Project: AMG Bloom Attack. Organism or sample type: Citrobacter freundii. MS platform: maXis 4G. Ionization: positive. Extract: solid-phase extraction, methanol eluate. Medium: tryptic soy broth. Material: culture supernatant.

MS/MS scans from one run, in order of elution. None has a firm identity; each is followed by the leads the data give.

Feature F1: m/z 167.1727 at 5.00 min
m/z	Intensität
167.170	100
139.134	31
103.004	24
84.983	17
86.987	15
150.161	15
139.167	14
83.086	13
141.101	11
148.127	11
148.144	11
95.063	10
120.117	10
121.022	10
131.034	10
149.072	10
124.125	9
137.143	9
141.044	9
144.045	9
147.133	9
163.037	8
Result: No annotation.

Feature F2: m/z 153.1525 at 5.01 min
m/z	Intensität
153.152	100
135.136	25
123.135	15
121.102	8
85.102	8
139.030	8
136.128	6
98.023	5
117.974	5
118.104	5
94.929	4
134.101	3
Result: Fragments with one fitting formula: 85.102 C6H13+.

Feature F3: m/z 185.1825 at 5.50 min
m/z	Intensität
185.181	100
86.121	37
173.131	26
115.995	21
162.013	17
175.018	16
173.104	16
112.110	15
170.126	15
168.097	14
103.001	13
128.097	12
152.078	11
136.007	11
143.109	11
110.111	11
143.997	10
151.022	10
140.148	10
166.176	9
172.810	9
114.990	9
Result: No confident match or formula.

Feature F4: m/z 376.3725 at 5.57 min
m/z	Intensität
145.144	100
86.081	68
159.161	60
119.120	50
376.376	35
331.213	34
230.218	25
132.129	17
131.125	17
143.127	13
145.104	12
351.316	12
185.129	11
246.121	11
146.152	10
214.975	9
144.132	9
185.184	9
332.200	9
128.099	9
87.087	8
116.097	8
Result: Fragments with one fitting formula: 159.161 C7H19N4+, 146.152 C8H20NO+, 145.144 C6H17N4+.

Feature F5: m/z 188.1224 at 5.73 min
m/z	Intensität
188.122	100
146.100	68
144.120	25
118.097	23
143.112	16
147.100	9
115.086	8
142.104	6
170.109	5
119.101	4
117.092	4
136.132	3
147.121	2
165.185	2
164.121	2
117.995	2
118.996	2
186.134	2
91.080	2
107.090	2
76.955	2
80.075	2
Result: Unassigned.

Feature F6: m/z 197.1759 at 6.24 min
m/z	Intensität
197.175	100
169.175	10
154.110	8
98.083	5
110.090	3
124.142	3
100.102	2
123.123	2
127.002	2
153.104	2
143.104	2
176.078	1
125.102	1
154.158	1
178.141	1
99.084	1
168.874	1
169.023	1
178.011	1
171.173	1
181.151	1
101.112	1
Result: Fragments with one fitting formula: 154.158 C10H20N+.

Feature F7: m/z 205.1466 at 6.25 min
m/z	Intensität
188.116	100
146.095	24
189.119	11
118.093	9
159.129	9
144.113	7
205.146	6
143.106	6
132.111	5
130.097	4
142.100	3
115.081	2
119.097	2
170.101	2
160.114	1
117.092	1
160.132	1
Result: Tentative formulas, best first: C11H17N4+, score 0.27.

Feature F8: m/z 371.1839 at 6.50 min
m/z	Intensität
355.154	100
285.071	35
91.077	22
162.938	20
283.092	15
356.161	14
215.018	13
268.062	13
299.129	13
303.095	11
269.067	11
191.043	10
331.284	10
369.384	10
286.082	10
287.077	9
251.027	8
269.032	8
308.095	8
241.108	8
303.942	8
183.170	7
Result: Fragments with one fitting formula: 91.077 C4H11O2+.

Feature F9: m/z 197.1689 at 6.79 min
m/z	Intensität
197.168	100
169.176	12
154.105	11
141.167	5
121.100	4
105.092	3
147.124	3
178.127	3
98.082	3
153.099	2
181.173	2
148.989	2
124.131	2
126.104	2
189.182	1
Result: No annotation.

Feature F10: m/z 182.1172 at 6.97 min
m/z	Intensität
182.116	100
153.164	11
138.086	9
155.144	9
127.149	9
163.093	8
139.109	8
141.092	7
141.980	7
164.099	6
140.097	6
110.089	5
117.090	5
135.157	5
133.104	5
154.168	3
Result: Tentative composition C10H16NO2+.

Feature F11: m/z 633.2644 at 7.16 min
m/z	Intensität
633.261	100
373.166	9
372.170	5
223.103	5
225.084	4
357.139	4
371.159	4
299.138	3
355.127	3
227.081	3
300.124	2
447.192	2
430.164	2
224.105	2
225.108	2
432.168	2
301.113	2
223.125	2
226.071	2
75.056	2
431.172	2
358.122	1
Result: Fragments with one fitting formula: 75.056 C2H7N2O+.

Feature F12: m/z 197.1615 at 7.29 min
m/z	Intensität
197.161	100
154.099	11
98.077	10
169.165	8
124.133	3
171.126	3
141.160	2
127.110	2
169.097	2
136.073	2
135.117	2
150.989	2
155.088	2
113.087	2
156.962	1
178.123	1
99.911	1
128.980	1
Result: Precursor loses CO to 169.165.

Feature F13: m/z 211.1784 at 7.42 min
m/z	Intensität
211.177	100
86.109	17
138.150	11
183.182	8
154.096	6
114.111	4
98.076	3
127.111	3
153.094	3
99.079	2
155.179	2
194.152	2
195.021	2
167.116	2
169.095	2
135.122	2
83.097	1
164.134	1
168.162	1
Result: Precursor loses NH3 to 194.152, CO to 183.182. Fragments with one fitting formula: 155.179 C11H23+.

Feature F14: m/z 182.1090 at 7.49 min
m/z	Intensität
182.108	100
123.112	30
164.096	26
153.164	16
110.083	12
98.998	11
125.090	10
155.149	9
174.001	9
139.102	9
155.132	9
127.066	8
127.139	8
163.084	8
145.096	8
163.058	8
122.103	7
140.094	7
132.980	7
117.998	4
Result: Precursor loses HNCO to 139.102.

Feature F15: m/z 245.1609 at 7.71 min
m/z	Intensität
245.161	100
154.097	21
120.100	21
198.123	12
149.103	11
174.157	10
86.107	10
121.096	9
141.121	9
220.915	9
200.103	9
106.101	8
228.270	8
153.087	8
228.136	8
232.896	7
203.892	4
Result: Precursor loses C2H7N to 200.103, C3H9NO2 to 154.097. Tentative formulas, best first: C10H21N4O3+, score 0.68. The first would be C10H20N4O3 as [M+H]+. If C10H21N4O3+: fragments: 200.103 C8H14N3O3+, 198.123 C9H16N3O2+, 154.097 C7H12N3O+, 149.103 C4H13N4O2+, 121.096 C4H13N2O2+.

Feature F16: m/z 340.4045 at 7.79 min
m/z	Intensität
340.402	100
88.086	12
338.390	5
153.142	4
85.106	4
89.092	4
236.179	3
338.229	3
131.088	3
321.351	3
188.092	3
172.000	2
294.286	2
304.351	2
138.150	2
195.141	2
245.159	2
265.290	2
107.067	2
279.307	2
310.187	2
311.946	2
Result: Fragments with one fitting formula: 88.086 C3H10N3+.

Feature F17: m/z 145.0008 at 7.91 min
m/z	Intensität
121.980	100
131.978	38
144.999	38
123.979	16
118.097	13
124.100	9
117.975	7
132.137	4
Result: Reads as inorganic or metal-containing ion.

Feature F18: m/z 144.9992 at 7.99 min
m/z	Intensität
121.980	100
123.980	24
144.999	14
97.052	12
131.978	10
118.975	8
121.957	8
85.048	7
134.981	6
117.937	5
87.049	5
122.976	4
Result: Reads as inorganic or metal-containing ion. This scan alone may not settle the call.

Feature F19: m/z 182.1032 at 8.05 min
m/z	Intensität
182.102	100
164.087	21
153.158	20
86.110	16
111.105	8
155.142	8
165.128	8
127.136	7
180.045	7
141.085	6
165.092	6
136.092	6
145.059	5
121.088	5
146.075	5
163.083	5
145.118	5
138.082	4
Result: Not annotated.

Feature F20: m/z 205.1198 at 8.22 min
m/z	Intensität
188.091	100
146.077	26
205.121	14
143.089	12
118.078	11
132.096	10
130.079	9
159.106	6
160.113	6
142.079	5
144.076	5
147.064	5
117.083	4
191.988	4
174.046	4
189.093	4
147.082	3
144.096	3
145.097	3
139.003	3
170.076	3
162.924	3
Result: Tentative formulas, best first: C8H17N2O4+, score 0.24.

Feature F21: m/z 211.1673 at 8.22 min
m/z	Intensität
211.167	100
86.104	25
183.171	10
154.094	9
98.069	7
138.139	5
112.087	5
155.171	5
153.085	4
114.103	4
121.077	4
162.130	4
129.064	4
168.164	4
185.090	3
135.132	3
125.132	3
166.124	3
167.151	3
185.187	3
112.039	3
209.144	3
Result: Precursor loses CO to 183.171. Fragments with one fitting formula: 166.124 C10H16NO+, 125.132 C9H17+.

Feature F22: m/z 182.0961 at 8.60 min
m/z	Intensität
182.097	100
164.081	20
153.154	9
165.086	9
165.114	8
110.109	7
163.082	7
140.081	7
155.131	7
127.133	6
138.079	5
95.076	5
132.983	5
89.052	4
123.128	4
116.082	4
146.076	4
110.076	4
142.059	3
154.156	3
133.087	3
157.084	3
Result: Precursor loses 2 H2O to 146.076.
